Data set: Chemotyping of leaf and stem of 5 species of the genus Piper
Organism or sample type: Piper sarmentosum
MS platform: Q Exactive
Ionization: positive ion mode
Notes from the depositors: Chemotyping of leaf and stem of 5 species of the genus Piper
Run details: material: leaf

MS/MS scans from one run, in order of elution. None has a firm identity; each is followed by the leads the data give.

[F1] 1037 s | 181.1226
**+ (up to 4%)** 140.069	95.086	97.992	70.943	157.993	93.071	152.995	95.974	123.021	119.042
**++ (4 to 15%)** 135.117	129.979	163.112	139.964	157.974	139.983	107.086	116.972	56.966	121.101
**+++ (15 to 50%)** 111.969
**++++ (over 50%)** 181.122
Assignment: Composition C11H17O2+; not identified further.

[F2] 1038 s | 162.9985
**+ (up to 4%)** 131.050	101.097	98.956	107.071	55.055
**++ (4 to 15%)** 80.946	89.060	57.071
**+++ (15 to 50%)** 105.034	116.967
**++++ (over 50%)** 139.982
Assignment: Likely inorganic or metal-containing ion. Estimated probability 0.80.

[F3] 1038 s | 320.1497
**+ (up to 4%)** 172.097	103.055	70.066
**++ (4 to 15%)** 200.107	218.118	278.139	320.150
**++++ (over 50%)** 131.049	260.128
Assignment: Tentatively CC(=O)OCCC(CNC(=O)C=Cc1ccccc1)OC(C)=O (C17H21NO5, [M+H]+). Estimated probability 0.61.
Candidates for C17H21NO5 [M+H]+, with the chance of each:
- CC(=O)OCCC(CNC(=O)C=Cc1ccccc1)OC(C)=O, p=61%
- not listed, p=39%
Peak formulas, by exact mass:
- 131.049 C9H7O+
- 200.107 C13H14NO+
- 218.118 C13H16NO2+
- 260.128 C15H18NO3+ loss of C2H4O2
- 278.139 C15H20NO4+ loss of C2H2O
- 320.150 precursor

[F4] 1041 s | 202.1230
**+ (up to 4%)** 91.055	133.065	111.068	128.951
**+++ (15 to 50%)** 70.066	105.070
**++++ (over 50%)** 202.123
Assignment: Likely formula C13H15NO ([M+H]+, ion C13H16NO+). Estimated probability 0.90.
Candidates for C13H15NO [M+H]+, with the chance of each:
- O=C(CCc1ccccc1)N1C=CCC1 (in silico), p=13%
- not listed, p=87%
Peak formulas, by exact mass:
- 70.066 C4H8N+
- 91.055 C7H7+
- 105.070 C8H9+ loss of C5H7NO
- 202.123 precursor

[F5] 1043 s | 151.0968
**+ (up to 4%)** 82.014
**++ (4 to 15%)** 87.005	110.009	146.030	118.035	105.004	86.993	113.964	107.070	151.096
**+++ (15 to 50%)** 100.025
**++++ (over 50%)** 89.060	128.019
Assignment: [M+H]+ of C6H14O4, probably Triethylene glycol, OCCOCCOCCO. Some main peaks are unassigned, so the spectrum may be mixed.

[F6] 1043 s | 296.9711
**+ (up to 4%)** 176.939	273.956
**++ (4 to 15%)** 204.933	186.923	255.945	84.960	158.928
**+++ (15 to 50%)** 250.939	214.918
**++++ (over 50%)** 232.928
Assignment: Likely inorganic or metal-containing ion. Estimated probability 0.80.

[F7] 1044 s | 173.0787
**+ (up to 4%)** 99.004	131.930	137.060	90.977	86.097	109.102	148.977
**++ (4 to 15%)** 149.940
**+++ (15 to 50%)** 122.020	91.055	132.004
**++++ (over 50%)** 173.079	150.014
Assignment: Composition C6H14NaO4+; not identified further. Another ion of the same compound would help confirm this. Some main peaks are unassigned, so the spectrum may be mixed.

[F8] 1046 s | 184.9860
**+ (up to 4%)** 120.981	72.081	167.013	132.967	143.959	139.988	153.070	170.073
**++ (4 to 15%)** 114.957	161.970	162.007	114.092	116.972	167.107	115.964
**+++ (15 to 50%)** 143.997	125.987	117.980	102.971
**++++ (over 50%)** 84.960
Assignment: Likely inorganic or metal-containing ion. Estimated probability 0.80.
